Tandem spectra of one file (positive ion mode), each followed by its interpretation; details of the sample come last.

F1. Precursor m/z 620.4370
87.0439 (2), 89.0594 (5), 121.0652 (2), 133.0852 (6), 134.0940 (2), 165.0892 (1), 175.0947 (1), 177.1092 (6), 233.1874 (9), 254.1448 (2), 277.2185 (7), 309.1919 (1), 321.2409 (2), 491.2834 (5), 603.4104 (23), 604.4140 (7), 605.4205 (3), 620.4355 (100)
[M+NH4]+ of C32H58O10; best candidate, uncertain: Igepal CA, CC(C)(C)CC(C)(C)c1ccc(OCCOCCOCCOCCOCCOCCOCCOCCOCCO)cc1. Class: Benzene and substituted derivatives. (p = 0.57). RT 485 s.
Chance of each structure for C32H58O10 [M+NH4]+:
Igepal CA, CC(C)(C)CC(C)(C)c1ccc(OCCOCCOCCOCCOCCOCCOCCOCCOCCO)cc1 (0.57)
CCCCCCCCc1ccc(OCCOCCOCCOCCOCCOCCOCCOCCOCCO)cc1 (0.13)
something else (0.30)
Assigned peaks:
87.0439 = C4H7O2+
89.0594 = C4H9O2+
121.0652 = C8H9O+
133.0852 = C6H13O3+
165.0892 = C10H13O2+
175.0947 = C8H15O4+
233.1874 = C16H25O+
321.2409 = C20H33O3+
491.2834 = C24H43O10+ (loss of C8H19N)
603.4104 = C32H59O10+ (loss of NH3)
620.4355 = C32H62NO10+ precursor

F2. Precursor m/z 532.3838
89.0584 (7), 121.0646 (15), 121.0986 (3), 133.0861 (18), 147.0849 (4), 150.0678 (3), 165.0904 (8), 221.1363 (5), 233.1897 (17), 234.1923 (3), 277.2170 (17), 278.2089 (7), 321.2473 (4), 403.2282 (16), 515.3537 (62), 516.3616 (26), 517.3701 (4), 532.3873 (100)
[M+NH4]+ of C28H50O8, probably CC(C)(C)CC(C)(C)c1ccc(OCCOCCOCCOCCOCCOCCOCCO)cc1. Class: Benzene and substituted derivatives. (p = 0.74). RT 486 s.
Chance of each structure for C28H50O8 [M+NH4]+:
CC(C)(C)CC(C)(C)c1ccc(OCCOCCOCCOCCOCCOCCOCCO)cc1 (0.74)
CCCCCC(C)(C)c1ccc(OCCOCCOCCOCCOCCOCCOCCO)cc1 (0.04)
something else (0.22)
Assigned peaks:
121.0646 = C8H9O+
165.0904 = C10H13O2+
233.1897 = C16H25O+
277.2170 = C18H29O2+
278.2089 = C17H28NO2+
403.2282 = C20H35O8+ (loss of C8H19N)
515.3537 = C28H51O8+ (loss of NH3)
532.3873 = C28H54NO8+ precursor

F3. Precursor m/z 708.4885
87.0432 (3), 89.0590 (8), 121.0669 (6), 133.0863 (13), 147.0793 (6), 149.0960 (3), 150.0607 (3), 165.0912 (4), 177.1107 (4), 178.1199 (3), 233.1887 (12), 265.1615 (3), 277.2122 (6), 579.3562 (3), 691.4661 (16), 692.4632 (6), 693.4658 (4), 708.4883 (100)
Best ion formula, uncertain: C36H70NO12+. (p = 0.61). RT 486 s.
Chance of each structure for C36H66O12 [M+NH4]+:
CCCCCCCCc1ccc(OCCOCCOCCOCCOCCOCCOCCOCCOCCOCCOCCO)cc1 (0.05)
Octoxynol-11, CC(C)(C)CC(C)(C)c1ccc(OCCOCCOCCOCCOCCOCCOCCOCCOCCOCCOCCO)cc1 (0.05)
something else (0.90)
Assigned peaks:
87.0432 = C4H7O2+
89.0590 = C4H9O2+
133.0863 = C6H13O3+
147.0793 = C10H11O+
149.0960 = C10H13O+
165.0912 = C10H13O2+
177.1107 = C8H17O4+
233.1887 = C16H25O+
265.1615 = C12H25O6+
691.4661 = C36H67O12+ (loss of NH3)
708.4883 = C36H70NO12+ precursor

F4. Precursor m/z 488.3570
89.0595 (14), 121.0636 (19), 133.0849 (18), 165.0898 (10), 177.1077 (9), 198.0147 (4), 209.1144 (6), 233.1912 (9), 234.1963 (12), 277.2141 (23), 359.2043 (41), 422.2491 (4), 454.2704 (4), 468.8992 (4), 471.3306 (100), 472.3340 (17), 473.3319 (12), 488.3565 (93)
[M+NH4]+ of C26H46O7, probably CC(C)(C)CC(C)(C)c1ccc(OCCOCCOCCOCCOCCOCCO)cc1. (p = 0.74). RT 489 s.
Chance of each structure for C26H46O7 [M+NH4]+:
CC(C)(C)CC(C)(C)c1ccc(OCCOCCOCCOCCOCCOCCO)cc1 (0.74)
something else (0.26)
Assigned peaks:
121.0636 = C8H9O+
165.0898 = C10H13O2+
209.1144 = C12H17O3+
233.1912 = C16H25O+
359.2043 = C18H31O7+ (loss of C8H19N)
471.3306 = C26H47O7+ (loss of NH3)
488.3565 = C26H50NO7+ precursor

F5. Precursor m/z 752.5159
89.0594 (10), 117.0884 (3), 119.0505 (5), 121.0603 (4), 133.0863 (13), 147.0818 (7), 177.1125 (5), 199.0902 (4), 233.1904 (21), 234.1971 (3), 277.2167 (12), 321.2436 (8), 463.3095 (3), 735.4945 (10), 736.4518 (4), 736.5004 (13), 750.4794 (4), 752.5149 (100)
Best ion formula, uncertain: C38H74NO13+. (p = 0.62). RT 491 s.
Assigned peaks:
89.0594 = C4H9O2+
133.0863 = C6H13O3+
177.1125 = C8H17O4+
233.1904 = C16H25O+
277.2167 = C18H29O2+
752.5149 = C38H74NO13+ precursor

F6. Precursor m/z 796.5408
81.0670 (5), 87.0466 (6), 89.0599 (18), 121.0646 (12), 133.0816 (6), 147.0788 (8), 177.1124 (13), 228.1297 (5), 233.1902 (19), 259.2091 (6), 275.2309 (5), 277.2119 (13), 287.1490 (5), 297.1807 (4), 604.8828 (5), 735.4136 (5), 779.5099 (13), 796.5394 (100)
Best ion formula, uncertain: C40H78NO14+. (p = 0.63). RT 491 s.
Chance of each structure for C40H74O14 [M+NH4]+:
CCCCCCCCc1ccc(OCCOCCOCCOCCOCCOCCOCCOCCOCCOCCOCCOCCOCCO)cc1 (0.10)
Triton X-100.13, CC(C)(C)CC(C)(C)c1ccc(OCCOCCOCCOCCOCCOCCOCCOCCOCCOCCOCCOCCOCCO)cc1 (0.08)
something else (0.82)
Assigned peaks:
89.0599 = C4H9O2+
121.0646 = C8H9O+
147.0788 = C10H11O+
177.1124 = C8H17O4+
233.1902 = C16H25O+
287.1490 = C14H23O6+
779.5099 = C40H75O14+ (loss of NH3)
796.5394 = C40H78NO14+ precursor

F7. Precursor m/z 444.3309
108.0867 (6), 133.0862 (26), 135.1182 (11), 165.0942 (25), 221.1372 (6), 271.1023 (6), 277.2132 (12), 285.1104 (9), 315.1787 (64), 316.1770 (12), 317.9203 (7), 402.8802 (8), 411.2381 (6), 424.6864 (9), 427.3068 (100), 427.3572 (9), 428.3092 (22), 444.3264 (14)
[M+NH4]+ of C24H42O6, probably CC(C)(C)CC(C)(C)c1ccc(OCCOCCOCCOCCOCCO)cc1. Class: Benzene and substituted derivatives. This scan alone may not settle the call. (p = 0.72). RT 492 s.
Chance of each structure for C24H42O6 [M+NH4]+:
CC(C)(C)CC(C)(C)c1ccc(OCCOCCOCCOCCOCCO)cc1 (0.72)
something else (0.28)
Assigned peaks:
315.1787 = C16H27O6+ (loss of C8H19N)
316.1770 = C15H26NO6+ (loss of C9H20)
427.3068 = C24H43O6+ (loss of NH3)
444.3264 = C24H46NO6+ precursor

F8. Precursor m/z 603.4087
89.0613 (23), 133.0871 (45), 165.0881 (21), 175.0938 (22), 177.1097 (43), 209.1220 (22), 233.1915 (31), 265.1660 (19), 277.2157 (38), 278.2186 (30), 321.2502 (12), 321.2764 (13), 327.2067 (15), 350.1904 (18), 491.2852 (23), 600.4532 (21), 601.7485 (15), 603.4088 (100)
Best ion formula, uncertain: C32H59O10+. RT 492 s.

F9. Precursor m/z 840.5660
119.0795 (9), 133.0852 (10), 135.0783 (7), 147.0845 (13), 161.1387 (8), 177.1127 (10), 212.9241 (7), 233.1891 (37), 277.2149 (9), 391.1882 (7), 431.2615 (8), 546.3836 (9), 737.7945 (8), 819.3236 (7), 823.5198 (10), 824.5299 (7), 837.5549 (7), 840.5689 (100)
Best ion formula, uncertain: C42H82NO15+. This spectrum alone may not be enough to confirm it. RT 494 s.

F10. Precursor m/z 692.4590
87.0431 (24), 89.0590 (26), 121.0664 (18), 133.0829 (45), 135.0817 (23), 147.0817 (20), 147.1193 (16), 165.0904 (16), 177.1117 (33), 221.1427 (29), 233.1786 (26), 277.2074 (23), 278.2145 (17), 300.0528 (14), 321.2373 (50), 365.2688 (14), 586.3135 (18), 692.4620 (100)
Best ion formula, uncertain: C36H67O12+. What was isolated is the M+1 isotope of that ion. RT 496 s.

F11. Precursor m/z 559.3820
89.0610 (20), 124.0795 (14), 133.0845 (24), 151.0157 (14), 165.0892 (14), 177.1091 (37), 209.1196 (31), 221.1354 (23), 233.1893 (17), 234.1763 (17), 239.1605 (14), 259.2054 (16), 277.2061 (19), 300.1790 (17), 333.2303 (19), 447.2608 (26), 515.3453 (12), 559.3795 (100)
Best ion formula, uncertain: C30H55O9+. This scan alone may not settle the call. RT 496 s.

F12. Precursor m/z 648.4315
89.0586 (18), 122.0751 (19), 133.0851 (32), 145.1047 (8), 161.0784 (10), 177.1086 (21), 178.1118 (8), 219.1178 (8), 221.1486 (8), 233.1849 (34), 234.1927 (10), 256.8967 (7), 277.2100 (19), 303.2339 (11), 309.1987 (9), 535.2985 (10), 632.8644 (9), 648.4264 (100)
Best ion formula, uncertain: C33H62NO11+. This spectrum alone may not be enough to confirm it. RT 497 s.

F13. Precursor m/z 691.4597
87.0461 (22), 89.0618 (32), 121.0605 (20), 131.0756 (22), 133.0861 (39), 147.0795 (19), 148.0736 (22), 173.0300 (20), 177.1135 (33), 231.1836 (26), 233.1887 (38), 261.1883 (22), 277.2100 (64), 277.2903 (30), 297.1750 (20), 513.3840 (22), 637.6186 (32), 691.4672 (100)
Best ion formula, uncertain: C36H67O12+. This scan alone may not settle the call. RT 497 s.

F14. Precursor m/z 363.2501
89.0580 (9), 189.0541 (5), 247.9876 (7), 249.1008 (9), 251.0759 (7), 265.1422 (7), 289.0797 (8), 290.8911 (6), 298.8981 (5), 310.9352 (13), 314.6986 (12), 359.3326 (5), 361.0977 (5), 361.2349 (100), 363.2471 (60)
Best ion formula, uncertain: C20H36NaO4+. This scan alone may not settle the call. RT 498 s.

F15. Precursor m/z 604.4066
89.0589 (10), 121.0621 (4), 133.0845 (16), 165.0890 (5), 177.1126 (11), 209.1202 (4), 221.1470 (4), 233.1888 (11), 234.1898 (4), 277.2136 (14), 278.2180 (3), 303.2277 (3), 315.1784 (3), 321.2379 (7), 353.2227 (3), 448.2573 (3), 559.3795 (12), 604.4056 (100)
Best ion formula, uncertain: C28H62NO10S+. This spectrum alone may not be enough to confirm it. (p = 0.71). RT 498 s.
Assigned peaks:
89.0589 = C4H9O2+
133.0845 = C6H13O3+
165.0890 = C10H13O2+
177.1126 = C8H17O4+
209.1202 = C9H21O3S+
233.1888 = C16H25O+
277.2136 = C18H29O2+
604.4056 = C28H62NO10S+ precursor

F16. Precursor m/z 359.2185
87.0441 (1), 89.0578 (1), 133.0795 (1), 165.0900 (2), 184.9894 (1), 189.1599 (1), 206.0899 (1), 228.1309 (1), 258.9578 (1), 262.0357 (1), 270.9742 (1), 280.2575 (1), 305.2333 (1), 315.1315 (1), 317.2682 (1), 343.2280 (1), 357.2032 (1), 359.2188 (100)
Best ion formula, uncertain: C20H32NaO4+. This scan alone may not settle the call. RT 499 s.

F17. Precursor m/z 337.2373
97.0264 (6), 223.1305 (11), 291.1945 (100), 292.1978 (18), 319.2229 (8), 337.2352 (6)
A weak lead: FA 18:4;O2 ethyl ester, C20H32O4, [M+H]+. (p = 0.51). RT 499 s.
Assigned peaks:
223.1305 = C13H19O3+ (loss of C7H14O)
291.1945 = C18H27O3+ (loss of C2H6O)
319.2229 = C20H31O3+ (loss of H2O)
337.2352 = C20H33O4+ precursor

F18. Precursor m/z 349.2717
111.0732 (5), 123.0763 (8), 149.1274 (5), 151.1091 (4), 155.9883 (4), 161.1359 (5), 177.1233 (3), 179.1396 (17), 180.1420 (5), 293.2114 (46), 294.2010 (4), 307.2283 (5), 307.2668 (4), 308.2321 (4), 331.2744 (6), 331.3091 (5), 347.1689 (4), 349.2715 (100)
Ion formula C22H37O3+; adduct and structure open. This scan alone may not settle the call. RT 499 s.

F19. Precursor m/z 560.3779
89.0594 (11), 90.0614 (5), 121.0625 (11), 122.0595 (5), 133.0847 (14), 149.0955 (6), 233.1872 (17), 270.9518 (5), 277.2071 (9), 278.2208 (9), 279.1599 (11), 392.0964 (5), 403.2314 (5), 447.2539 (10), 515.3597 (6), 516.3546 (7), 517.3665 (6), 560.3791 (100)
Best ion formula, uncertain: C29H54NO9+. This scan alone may not settle the call. (p = 0.90). RT 500 s.
Assigned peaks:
89.0594 = C4H9O2+
133.0847 = C6H13O3+
149.0955 = C10H13O+
233.1872 = C16H25O+
279.1599 = C16H23O4+
403.2314 = C20H35O8+ (loss of C9H19NO)
447.2539 = C22H39O9+ (loss of C7H15N)
515.3597 = C28H51O8+ (loss of CH3NO)
516.3546 = C27H50NO8+ (loss of C2H4O)
560.3791 = C29H54NO9+ precursor

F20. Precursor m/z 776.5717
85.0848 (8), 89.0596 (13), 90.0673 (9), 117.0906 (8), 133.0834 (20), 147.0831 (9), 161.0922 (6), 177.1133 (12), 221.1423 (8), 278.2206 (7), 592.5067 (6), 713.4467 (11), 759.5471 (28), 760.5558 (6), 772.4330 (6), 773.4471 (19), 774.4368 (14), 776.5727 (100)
Best ion formula, uncertain: C38H82NO14+. This scan alone may not settle the call. RT 501 s.

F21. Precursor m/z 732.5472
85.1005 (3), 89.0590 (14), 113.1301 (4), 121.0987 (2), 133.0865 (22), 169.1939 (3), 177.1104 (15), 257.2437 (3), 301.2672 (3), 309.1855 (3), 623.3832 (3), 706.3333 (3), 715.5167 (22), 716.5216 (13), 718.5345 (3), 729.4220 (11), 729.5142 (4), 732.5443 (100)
Ion C36H78NO13+, likely [M+NH4]+ of C36H74O13; structure open. (p = 0.75). RT 501 s.
Chance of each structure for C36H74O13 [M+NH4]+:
CCCCCCCCCCCCOCCOCCOCCOCCOCCOCCOCCOCCOCCOCCOCCOCCO (0.45)
CCCCCCCCCCCCC(O)COCCOCCOCCOCCOCCOCCOCCOCCOCCOCCOCCO (0.03)
something else (0.52)
Assigned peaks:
85.1005 = C6H13+
89.0590 = C4H9O2+
133.0865 = C6H13O3+
169.1939 = C12H25+
177.1104 = C8H17O4+
309.1855 = C21H25O2+
715.5167 = C36H75O13+ (loss of NH3)
732.5443 = C36H78NO13+ precursor

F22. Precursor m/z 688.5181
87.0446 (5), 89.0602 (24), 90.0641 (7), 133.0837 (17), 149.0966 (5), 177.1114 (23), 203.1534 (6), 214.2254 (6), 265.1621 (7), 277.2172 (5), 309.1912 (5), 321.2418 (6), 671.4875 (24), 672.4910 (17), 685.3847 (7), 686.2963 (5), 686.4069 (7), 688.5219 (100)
Best ion formula, uncertain: C34H74NO12+. (p = 0.65). RT 502 s.
Assigned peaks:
87.0446 = C4H7O2+
89.0602 = C4H9O2+
149.0966 = C10H13O+
177.1114 = C8H17O4+
265.1621 = C12H25O6+
277.2172 = C18H29O2+
309.1912 = C14H29O7+
321.2418 = C20H33O3+
671.4875 = C34H71O12+ (loss of NH3)
672.4910 = C33H70NO12+ (loss of CH4)
688.5219 = C34H74NO12+ precursor

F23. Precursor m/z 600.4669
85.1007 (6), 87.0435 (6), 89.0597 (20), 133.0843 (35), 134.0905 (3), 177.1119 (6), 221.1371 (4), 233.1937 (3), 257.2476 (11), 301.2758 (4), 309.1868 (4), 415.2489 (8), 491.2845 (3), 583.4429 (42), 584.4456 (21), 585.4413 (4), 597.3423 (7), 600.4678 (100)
Likely Polidocanol, CCCCCCCCCCCCOCCOCCOCCOCCOCCOCCOCCOCCOCCO or a close isomer (C30H62O10, [M+NH4]+). Class: Organooxygen compounds. (p = 0.72). RT 504 s.
Chance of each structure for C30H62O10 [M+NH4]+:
Polidocanol, CCCCCCCCCCCCOCCOCCOCCOCCOCCOCCOCCOCCOCCO (0.72)
something else (0.28)
Assigned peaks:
85.1007 = C6H13+
87.0435 = C4H7O2+
89.0597 = C4H9O2+
133.0843 = C6H13O3+
177.1119 = C8H17O4+
221.1371 = C10H21O5+
257.2476 = C16H33O2+
309.1868 = C14H29O7+
415.2489 = C18H39O10+ (loss of C12H27N)
583.4429 = C30H63O10+ (loss of NH3)
600.4678 = C30H66NO10+ precursor

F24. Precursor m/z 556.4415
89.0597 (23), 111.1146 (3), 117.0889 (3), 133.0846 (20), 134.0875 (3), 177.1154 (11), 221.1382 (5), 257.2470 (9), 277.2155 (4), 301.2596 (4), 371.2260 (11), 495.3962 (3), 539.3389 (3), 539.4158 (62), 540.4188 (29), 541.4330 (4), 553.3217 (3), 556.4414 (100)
[M+NH4]+ of C28H58O9; a weak lead is Octaethylene glycol monododecyl ether, CCCCCCCCCCCCOCCOCCOCCOCCOCCOCCOCCOCCO or something close to it. (p = 0.60). RT 505 s.
Chance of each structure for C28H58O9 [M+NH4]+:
Octaethylene glycol monododecyl ether, CCCCCCCCCCCCOCCOCCOCCOCCOCCOCCOCCOCCO (0.60)
something else (0.40)
Assigned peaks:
89.0597 = C4H9O2+
133.0846 = C6H13O3+
221.1382 = C10H21O5+
257.2470 = C16H33O2+
277.2155 = C18H29O2+
371.2260 = C16H35O9+ (loss of C12H27N)
539.4158 = C28H59O9+ (loss of NH3)
556.4414 = C28H62NO9+ precursor

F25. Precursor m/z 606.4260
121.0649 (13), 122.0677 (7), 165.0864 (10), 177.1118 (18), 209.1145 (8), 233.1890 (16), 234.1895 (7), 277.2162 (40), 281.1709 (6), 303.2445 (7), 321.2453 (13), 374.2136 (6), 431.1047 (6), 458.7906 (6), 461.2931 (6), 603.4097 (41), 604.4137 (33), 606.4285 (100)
No annotation. RT 505 s.

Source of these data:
Source: Citrus sinensis
Instrument: maXis 4G
Extract: ethanol (100%)
Material: leaf
Title: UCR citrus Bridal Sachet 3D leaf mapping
Keywords: citrus, orange, HLB, greening, leaf
Repository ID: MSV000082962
